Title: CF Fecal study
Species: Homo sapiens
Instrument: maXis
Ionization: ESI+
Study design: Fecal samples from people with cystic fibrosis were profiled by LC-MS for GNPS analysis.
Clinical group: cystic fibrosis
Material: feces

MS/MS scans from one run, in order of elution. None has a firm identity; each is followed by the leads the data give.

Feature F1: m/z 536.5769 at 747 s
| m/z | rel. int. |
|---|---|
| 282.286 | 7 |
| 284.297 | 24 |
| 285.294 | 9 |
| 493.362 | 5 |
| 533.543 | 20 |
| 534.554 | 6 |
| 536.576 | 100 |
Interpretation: Best ion formula, uncertain: C36H74NO+.

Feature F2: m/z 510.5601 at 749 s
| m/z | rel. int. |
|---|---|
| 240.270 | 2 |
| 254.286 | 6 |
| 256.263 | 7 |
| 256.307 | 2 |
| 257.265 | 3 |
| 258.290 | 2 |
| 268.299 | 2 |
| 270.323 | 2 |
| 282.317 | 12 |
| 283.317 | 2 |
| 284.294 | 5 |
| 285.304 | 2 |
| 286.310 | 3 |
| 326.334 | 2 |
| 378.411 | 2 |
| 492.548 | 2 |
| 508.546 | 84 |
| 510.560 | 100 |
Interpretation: Ion formula C34H72NO+; adduct and structure open.

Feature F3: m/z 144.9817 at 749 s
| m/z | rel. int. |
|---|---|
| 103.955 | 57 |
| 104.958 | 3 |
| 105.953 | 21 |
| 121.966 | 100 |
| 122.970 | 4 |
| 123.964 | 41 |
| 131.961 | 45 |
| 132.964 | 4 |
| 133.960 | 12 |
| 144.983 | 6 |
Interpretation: Reads as inorganic or metal-containing ion.

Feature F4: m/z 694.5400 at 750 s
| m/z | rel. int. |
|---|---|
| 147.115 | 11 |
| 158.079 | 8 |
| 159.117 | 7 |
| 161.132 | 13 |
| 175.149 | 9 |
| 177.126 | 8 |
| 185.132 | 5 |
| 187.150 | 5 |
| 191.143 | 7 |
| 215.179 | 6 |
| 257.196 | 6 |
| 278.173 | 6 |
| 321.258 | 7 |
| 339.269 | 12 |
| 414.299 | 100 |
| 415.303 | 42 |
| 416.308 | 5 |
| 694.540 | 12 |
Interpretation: Best ion formula, uncertain: C44H72NO5+. This scan alone may not settle the call.
Peak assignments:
- 694.540 C44H72NO5+ precursor
- 414.299 C26H40NO3+
- 339.269 C24H35O+
- 321.258 C24H33+
- 278.173 C16H24NO3+
- 215.179 C16H23+
- 191.143 C13H19O+
- 185.132 C14H17+
- 177.126 C12H17O+
- 175.149 C13H19+
- 161.132 C12H17+
- 159.117 C12H15+

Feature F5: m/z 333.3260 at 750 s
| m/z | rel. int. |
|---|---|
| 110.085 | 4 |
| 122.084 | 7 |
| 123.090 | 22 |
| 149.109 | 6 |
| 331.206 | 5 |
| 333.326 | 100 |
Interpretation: Best ion formula, uncertain: C22H41N2+. This scan alone may not settle the call.

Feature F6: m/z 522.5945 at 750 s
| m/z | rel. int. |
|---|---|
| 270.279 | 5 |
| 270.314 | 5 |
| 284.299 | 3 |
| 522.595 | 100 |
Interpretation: Ion formula C36H76N+; adduct and structure open. This scan alone may not settle the call.

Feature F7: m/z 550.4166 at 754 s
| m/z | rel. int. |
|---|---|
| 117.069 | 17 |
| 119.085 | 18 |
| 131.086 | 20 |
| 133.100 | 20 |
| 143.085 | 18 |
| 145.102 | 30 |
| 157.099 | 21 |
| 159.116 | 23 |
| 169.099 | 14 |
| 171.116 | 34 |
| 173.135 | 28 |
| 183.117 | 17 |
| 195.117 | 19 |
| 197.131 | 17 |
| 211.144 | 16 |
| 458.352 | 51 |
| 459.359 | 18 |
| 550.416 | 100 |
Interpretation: Fragments with one fitting formula: 171.116 C13H15+, 159.116 C12H15+, 145.102 C11H13+, 143.085 C11H11+, 131.086 C10H11+, 119.085 C9H11+, 117.069 C9H9+.

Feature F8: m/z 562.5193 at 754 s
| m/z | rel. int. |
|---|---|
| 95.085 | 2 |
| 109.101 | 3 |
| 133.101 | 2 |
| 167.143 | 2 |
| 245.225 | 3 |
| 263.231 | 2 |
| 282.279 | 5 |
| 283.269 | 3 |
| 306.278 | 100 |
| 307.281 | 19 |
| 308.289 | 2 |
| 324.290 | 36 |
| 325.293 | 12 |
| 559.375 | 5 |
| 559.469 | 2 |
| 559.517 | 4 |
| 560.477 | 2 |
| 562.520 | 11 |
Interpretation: C36H68NO3+; most likely C36H67NO3 as [M+H]+. No structure assigned.
Ranked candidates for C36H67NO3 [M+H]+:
- CCCCCC=CCC=CCCCCCCCC(=O)NCCOC(=O)CCCCCCCCCCCCCCC (in silico) 0.15
- 2-(hexadecanoylamino)ethyl (9Z,12Z)-octadeca-9,12-dienoate, CCCCCC=CCC=CCCCCCCCC(=O)OCCNC(=O)CCCCCCCCCCCCCCC 0.03
- none of these 0.82
Peak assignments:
- 562.520 C36H68NO3+ precursor
- 324.290 C20H38NO2+
- 306.278 C20H36NO+
- 282.279 C18H36NO+

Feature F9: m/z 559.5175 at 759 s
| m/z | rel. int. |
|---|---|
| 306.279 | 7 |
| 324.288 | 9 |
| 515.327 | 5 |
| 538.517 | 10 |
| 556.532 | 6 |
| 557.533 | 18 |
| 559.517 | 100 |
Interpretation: Ion formula C34H68N2NaO2+; adduct and structure open. Another ion of the same compound would help confirm this.

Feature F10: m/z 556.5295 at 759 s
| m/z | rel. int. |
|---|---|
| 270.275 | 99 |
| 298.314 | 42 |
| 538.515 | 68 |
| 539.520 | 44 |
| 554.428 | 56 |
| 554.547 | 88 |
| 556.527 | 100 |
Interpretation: Best ion formula, uncertain: C34H70NO4+. Much of the strong signal is not assigned to this ion.

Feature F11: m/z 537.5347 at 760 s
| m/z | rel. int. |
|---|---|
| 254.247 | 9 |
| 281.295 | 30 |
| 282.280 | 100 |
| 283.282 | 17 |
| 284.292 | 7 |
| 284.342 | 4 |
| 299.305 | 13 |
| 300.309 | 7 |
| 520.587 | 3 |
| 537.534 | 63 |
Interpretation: Tentatively N-[2-(hexadecanoylamino)ethyl]hexadecanamide, CCCCCCCCCCCCCCCC(=O)NCCNC(=O)CCCCCCCCCCCCCCC or a related isomer (C34H68N2O2, [M+H]+). Likely class: Fatty Acyls.
Ranked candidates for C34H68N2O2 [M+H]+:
- N-[2-(hexadecanoylamino)ethyl]hexadecanamide, CCCCCCCCCCCCCCCC(=O)NCCNC(=O)CCCCCCCCCCCCCCC 0.68
- none of these 0.32
Peak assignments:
- 537.534 C34H69N2O2+ precursor
- 299.305 C18H39N2O+
- 284.292 C18H38NO+
- 282.280 C18H36NO+
- 281.295 C18H37N2+
- 254.247 C16H32NO+

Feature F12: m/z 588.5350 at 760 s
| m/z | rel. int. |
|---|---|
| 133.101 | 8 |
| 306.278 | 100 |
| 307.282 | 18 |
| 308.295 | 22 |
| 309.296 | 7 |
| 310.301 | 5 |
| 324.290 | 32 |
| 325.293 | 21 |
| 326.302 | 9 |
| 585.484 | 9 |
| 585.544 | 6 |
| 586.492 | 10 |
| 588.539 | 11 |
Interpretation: C38H70NO3+; most likely C38H69NO3 as [M+H]+. No structure assigned.
Ranked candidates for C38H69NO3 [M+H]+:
- CCCCCC=CCC=CCCCCCCCC(=O)NCCOC(=O)CCCCCCCC=CCCCCCCCC (in silico) 0.14
- none of these 0.86
Peak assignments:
- 588.539 C38H70NO3+ precursor
- 324.290 C20H38NO2+
- 308.295 C20H38NO+
- 306.278 C20H36NO+
- 133.101 C10H13+

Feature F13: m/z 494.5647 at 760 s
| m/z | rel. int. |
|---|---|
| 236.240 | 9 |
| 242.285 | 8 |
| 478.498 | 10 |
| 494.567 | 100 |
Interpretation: Best ion formula, uncertain: C34H72N+.

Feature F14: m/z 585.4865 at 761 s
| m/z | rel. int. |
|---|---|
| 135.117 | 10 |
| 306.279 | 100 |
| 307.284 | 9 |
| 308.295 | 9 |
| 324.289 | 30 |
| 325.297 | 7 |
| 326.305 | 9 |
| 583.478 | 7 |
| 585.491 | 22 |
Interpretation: Ion formula C36H66NaO4+; adduct and structure open. Another ion of the same compound would help confirm this. Much of the strong signal is not assigned to this ion.

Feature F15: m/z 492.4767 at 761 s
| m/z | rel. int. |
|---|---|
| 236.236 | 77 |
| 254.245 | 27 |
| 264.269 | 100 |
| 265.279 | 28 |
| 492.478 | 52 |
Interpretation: A weak lead: Cer 32:1;O2, C32H63NO3, [M+H-H2O]+.
Peak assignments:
- 492.478 C32H62NO2+ precursor
- 264.269 C18H34N+
- 236.236 C16H30N+

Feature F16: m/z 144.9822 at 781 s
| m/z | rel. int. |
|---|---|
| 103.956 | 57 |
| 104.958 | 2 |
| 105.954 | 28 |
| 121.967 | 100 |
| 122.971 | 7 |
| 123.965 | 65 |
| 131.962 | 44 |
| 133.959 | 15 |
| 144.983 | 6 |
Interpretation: Reads as inorganic or metal-containing ion.

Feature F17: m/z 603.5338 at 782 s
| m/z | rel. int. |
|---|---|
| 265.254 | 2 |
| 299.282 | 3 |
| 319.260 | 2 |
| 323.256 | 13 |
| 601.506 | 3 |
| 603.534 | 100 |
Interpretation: C37H72NaO4+; most likely C37H72O4 as [M+Na]+. No structure assigned. Likely class: Fatty Acyls. Another ion of the same compound would help confirm this.
Peak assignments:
- 603.534 C37H72NaO4+ precursor
- 319.260 C19H36NaO2+
- 265.254 C18H33O+

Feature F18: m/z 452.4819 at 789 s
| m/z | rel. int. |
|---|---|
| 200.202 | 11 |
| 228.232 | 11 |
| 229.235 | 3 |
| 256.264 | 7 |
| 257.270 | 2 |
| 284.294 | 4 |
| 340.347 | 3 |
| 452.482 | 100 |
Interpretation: Tentatively N-hexadecyltetradecanamide, CCCCCCCCCCCCCCCCNC(=O)CCCCCCCCCCCCC or a related isomer (C30H61NO, [M+H]+).
Ranked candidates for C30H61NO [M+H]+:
- N-hexadecyltetradecanamide, CCCCCCCCCCCCCCCCNC(=O)CCCCCCCCCCCCC 0.36
- N-octadecyldodecanamide, CCCCCCCCCCCCCCCCCCNC(=O)CCCCCCCCCCC 0.33
- N-tetradecylhexadecanamide, CCCCCCCCCCCCCCCC(=O)NCCCCCCCCCCCCCC 0.11
- none of these 0.20
Peak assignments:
- 452.482 C30H62NO+ precursor
- 284.294 C18H38NO+
- 256.264 C16H34NO+
- 228.232 C14H30NO+
- 200.202 C12H26NO+

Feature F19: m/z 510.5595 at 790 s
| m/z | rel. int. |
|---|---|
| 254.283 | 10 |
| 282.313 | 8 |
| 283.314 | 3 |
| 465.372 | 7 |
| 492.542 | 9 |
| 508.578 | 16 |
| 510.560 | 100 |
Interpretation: Best ion formula, uncertain: C34H72NO+. This scan alone may not settle the call.

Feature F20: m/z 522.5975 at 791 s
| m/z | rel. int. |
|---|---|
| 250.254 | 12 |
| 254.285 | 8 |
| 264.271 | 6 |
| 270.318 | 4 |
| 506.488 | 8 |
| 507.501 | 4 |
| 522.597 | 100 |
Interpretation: Ion formula C36H76N+; adduct and structure open. This scan alone may not settle the call.

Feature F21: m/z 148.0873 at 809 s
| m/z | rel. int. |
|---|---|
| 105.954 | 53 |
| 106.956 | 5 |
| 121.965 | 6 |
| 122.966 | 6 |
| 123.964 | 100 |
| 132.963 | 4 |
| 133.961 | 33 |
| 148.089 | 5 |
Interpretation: Reads as inorganic or metal-containing ion.

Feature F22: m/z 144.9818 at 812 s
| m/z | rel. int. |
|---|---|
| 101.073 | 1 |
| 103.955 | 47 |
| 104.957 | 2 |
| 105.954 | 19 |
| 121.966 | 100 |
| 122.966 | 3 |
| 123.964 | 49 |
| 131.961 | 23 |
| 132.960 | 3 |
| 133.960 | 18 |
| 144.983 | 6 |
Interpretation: Reads as inorganic or metal-containing ion.

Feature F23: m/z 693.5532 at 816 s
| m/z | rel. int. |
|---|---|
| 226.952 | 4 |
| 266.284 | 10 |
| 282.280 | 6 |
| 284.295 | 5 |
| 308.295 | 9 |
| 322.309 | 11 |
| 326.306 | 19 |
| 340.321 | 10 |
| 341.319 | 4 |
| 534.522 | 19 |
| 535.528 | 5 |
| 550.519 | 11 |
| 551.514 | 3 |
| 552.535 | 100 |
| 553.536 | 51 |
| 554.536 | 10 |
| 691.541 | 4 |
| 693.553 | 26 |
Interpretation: Likely the lipid PE-Cer 35:0;O3 (C37H77N2O7P, [M+H]+).
Peak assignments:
- 693.553 C37H78N2O7P+ precursor
- 552.535 C35H70NO3+
- 550.519 C35H68NO3+
- 534.522 C35H68NO2+
- 340.321 C21H42NO2+
- 326.306 C20H40NO2+
- 322.309 C21H40NO+
- 308.295 C20H38NO+
- 284.295 C18H38NO+
- 282.280 C18H36NO+
- 266.284 C18H36N+

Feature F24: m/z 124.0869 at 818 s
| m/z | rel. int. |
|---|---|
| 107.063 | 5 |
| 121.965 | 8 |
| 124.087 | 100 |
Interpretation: Ion formula C6H10N3+; adduct and structure open. This scan alone may not settle the call.

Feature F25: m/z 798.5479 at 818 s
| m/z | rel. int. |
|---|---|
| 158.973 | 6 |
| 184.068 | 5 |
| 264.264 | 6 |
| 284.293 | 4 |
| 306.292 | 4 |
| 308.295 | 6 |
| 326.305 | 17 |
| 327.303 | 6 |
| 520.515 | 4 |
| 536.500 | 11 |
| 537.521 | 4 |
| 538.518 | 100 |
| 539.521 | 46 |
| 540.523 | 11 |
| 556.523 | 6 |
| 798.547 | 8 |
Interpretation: Likely the lipid PI-Cer 34:0;O3 (C40H80NO12P, [M+H]+).
Peak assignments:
- 798.547 C40H81NO12P+ precursor
- 538.518 C34H68NO3+
- 537.521 C35H69O3+
- 536.500 C34H66NO3+
- 327.303 C24H39+
- 326.305 C20H40NO2+
- 308.295 C20H38NO+
- 284.293 C18H38NO+

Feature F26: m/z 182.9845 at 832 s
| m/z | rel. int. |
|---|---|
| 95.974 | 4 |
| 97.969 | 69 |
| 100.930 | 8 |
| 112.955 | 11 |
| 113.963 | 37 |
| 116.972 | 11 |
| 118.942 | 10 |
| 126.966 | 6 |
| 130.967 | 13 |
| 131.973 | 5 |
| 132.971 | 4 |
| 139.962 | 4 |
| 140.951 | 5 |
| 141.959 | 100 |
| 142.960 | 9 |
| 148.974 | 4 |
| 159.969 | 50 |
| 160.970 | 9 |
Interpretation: Reads as inorganic or metal-containing ion.
